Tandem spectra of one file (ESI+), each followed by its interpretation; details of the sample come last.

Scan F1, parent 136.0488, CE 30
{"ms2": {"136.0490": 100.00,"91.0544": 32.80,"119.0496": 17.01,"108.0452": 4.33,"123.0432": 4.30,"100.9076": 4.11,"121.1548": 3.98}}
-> Unknown. Retention 0.4 min.

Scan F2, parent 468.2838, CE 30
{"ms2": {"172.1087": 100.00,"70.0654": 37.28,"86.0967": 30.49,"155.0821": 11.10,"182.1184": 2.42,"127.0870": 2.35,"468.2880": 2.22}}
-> Tentative composition C22H38N5O6+. Confidence 0.67. Retention 0.5 min.
Peak assignments: 468.2880 C22H38N5O6+ (precursor) | 172.1087 C7H14N3O2+ | 155.0821 C7H11N2O2+ | 86.0967 C5H12N+ | 70.0654 C4H8N+

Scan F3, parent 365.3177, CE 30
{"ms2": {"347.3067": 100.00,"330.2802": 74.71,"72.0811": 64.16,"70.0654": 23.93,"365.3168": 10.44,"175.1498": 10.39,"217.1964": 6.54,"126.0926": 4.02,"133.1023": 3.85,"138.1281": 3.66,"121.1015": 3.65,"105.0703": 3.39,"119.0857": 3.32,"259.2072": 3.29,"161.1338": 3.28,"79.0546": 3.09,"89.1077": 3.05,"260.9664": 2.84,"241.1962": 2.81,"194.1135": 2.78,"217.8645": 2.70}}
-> Tentative composition C22H41N2O2+. Confidence 0.83. Retention 0.7 min.
Peak assignments: 365.3168 C22H41N2O2+ (precursor) | 347.3067 C22H39N2O+ (loss of H2O) | 330.2802 C22H36NO+ (loss of H2O + NH3) | 217.1964 C16H25+ | 126.0926 C7H12NO+ | 72.0811 C4H10N+ | 70.0654 C4H8N+

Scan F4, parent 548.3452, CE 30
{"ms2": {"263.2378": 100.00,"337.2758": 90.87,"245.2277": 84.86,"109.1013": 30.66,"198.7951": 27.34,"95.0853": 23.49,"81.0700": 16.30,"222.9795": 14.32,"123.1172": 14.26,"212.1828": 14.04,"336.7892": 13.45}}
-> Formula candidates: C27H50NO10+ (score 0.86, explains 66%). Assuming C27H50NO10+: main product ions: 337.2758 C21H37O3+, 263.2378 C18H31O+, 245.2277 C18H29+, 123.1172 C9H15+, 109.1013 C8H13+, 95.0853 C7H11+, 81.0700 C6H9+. Retention 1.1 min.

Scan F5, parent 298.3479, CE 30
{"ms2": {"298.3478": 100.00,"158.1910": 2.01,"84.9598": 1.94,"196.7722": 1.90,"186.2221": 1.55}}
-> Ion formula C20H44N+; adduct and structure open. Retention 1.3 min.

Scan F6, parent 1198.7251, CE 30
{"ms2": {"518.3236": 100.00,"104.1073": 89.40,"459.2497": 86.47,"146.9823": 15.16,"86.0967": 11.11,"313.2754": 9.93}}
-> Small ions: 104.1073 C5H14NO+, 86.0967 C5H12N+. Retention 1.4 min.

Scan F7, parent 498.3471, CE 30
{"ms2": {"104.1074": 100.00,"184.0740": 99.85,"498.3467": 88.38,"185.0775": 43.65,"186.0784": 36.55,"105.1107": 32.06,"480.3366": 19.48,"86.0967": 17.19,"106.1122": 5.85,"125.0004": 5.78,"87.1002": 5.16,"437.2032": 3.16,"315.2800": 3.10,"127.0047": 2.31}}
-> Precursor loses H2O to 480.3366. Small ions: 104.1074 C5H14NO+, 86.0967 C5H12N+. Retention 1.5 min.

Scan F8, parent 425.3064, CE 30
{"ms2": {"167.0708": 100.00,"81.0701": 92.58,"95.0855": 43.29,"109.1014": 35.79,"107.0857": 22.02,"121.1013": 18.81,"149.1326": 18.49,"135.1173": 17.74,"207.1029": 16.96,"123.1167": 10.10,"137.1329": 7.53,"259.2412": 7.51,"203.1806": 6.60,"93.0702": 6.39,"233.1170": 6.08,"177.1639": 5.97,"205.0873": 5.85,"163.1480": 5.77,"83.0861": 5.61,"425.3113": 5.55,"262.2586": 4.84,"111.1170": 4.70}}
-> C28H41O3+; most likely C28H40O3 as [M+H]+. No structure assigned. Class: Prenol lipids. Confidence 0.90. Retention 3.3 min.
Peak assignments: 425.3113 C28H41O3+ (precursor) | 207.1029 C12H15O3+ | 205.0873 C12H13O3+ | 203.1806 C15H23+ | 177.1639 C13H21+ | 167.0708 C9H11O3+ | 163.1480 C12H19+ | 149.1326 C11H17+ | 137.1329 C10H17+ | 135.1173 C10H15+ | 123.1167 C9H15+ | 121.1013 C9H13+ | 111.1170 C8H15+ | 109.1014 C8H13+ | 107.0857 C8H11+ | 95.0855 C7H11+ | 93.0702 C7H9+ | 83.0861 C6H11+ | 81.0701 C6H9+
Candidates for C28H40O3 [M+H]+, with the chance of each: COC1=CC(=O)C(C)=C(CC=C(C)CCC=C(C)CCC=C(C)CCC=C(C)C)C1=O 45% | COC1=CC(=O)C(CC=C(C)CCC=C(C)CCC=C(C)CCC=C(C)C)=C(C)C1=O (in silico) 3% | not listed 52%

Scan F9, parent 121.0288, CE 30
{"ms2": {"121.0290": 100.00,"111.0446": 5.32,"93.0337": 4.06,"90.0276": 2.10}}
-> Tentative composition C7H5O2+. Retention 3.5 min.

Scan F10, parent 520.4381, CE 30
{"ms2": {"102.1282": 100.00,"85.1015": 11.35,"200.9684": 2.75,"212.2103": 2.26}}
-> Formula candidates: C32H58NO4+ (score 0.86, explains 69%). Assuming C32H58NO4+: main product ions: 102.1282 C6H16N+, 85.1015 C6H13+. Retention 3.9 min.

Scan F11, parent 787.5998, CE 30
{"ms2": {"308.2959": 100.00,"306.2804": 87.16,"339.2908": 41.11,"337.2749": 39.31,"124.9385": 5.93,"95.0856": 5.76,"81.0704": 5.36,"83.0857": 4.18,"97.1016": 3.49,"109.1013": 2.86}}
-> Small ions: 95.0856 C7H11+, 81.0704 C6H9+. Retention 4.2 min.

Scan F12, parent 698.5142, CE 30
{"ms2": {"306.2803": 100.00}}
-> Tentatively the lipid PE 34:2 (C39H74NO8P, [M+H-H2O]+). Another ion of the same compound would help confirm this. Confidence 0.60. Retention 4.2 min.
Peak assignments: 306.2803 C20H36NO+

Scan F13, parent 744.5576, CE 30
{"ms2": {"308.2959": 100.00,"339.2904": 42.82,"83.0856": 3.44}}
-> C41H79NO8P+; most likely C41H78NO8P as [M+H]+. No structure assigned. Confidence 0.78. Retention 4.5 min.
Peak assignments: 339.2904 C21H39O3+ | 308.2959 C20H38NO+
Candidates for C41H78NO8P [M+H]+, with the chance of each: LNAPE 18:1/N-18:1, CCCCCCCCC=CCCCCCCCC(=O)NCCOP(=O)(O)OCC(O)COC(=O)CCCCCCCC=CCCCCCCCC 30% | not listed 70%

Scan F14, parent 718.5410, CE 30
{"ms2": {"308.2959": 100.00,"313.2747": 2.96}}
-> [M+H]+ of C39H76NO8P; a weak lead is CCCCCCC=CCCCCCCCCCC(=O)NCCOP(=O)(O)OCC(COCCCCCCCCCCCCCC)OC(C)=O or something close to it. Confidence 0.51. Retention 4.6 min.
Peak assignments: 308.2959 C20H38NO+
Candidates for C39H76NO8P [M+H]+, with the chance of each: CCCCCCC=CCCCCCCCCCC(=O)NCCOP(=O)(O)OCC(O)COC(=O)CCCCCCCCCCCCCCC 30% | LNAPE 16:0/N-18:1, CCCCCCCCC=CCCCCCCCC(=O)NCCOP(=O)(O)OCC(O)COC(=O)CCCCCCCCCCCCCCC 15% | CCCCCCC=CCCCCCCCCCC(=O)NCCOP(=O)(O)OCC(COCCCCCCCCCCC(C)C)OC(=O)CC 10% | CCCCCCCCC=CCCCCCCCC(=O)NCCOP(=O)(O)OCC(COCCCCCCCCCCC(C)C)OC(=O)CC 10% | CCCCCCC=CCCCCCCCCCC(=O)NCCOP(=O)(O)OCC(COCCCCCCCCCCCCCC)OC(C)=O 9% | not listed 26%

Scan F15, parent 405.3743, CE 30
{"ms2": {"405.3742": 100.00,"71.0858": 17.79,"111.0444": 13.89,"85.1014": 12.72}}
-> [M+H]+ of C27H48O2; a weak lead is 5-henicosylbenzene-1,3-diol, CCCCCCCCCCCCCCCCCCCCCc1cc(O)cc(O)c1 or something close to it. Confidence 0.61. Retention 4.9 min.
Peak assignments: 405.3742 C27H49O2+ (precursor) | 111.0444 C6H7O2+ | 85.1014 C6H13+ | 71.0858 C5H11+
Candidates for C27H48O2 [M+H]+, with the chance of each: 5-henicosylbenzene-1,3-diol, CCCCCCCCCCCCCCCCCCCCCc1cc(O)cc(O)c1 33% | 4-henicosoxyphenol, CCCCCCCCCCCCCCCCCCCCCOc1ccc(O)cc1 5% | 2-henicosylbenzene-1,3-diol, CCCCCCCCCCCCCCCCCCCCCc1c(O)cccc1O 5% | not listed 57%

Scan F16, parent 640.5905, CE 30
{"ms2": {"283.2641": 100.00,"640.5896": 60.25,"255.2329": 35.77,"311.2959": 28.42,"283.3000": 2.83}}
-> Tentative composition C39H78NO5+. Retention 5.3 min.
Peak assignments: 640.5896 C39H78NO5+ (precursor) | 311.2959 C20H39O2+ | 283.2641 C18H35O2+ | 255.2329 C16H31O2+

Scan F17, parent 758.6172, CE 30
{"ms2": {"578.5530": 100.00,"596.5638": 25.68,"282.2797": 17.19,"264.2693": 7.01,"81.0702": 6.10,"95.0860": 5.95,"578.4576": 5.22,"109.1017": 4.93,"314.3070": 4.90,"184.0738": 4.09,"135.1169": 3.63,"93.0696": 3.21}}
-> Tentatively the lipid HexCer 37:1;O3 (C43H83NO9, [M+H]+). Confidence 0.62. Retention 5.7 min.
Peak assignments: 596.5638 C37H74NO4+ | 578.5530 C37H72NO3+ | 314.3070 C19H40NO2+ | 282.2797 C18H36NO+ | 264.2693 C18H34N+ | 109.1017 C8H13+ | 95.0860 C7H11+ | 81.0702 C6H9+

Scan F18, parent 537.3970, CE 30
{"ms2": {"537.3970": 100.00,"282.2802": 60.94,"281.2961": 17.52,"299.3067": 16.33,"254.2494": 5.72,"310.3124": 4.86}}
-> Formula candidates: C26H58N4O3PS+ (score 0.28, explains 73%). Retention 5.9 min.

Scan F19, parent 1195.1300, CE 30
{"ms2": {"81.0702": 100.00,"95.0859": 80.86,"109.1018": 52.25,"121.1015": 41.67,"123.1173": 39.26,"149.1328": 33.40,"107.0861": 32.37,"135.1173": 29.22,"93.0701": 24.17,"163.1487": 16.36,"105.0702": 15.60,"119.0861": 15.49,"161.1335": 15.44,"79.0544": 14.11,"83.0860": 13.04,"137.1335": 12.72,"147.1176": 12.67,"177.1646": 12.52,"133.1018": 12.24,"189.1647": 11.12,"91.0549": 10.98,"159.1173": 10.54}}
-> Small ions: 163.1487 C12H19+, 161.1335 C12H17+, 159.1173 C12H15+, 149.1328 C11H17+, 147.1176 C11H15+, 135.1173 C10H15+, 133.1018 C10H13+, 123.1173 C9H15+, 121.1015 C9H13+, 119.0861 C9H11+, 109.1018 C8H13+, 107.0861 C8H11+, 105.0702 C8H9+, 95.0859 C7H11+, 93.0701 C7H9+, 91.0549 C7H7+, 83.0860 C6H11+, 81.0702 C6H9+, 79.0544 C6H7+. Retention 12.1 min.

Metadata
Species: Homo sapiens
MS platform: Thermo Q Exactive Plus Orbitrap
Study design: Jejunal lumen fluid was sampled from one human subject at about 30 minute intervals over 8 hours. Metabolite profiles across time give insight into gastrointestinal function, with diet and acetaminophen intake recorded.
Sample: material: jejunum lumen supernatant; method: CSH, positive mode; time: time point 13; factor: Time point 13
Project: Metabolomics Analysis of Time-Series Gastrointestinal Lumen Samples
Repository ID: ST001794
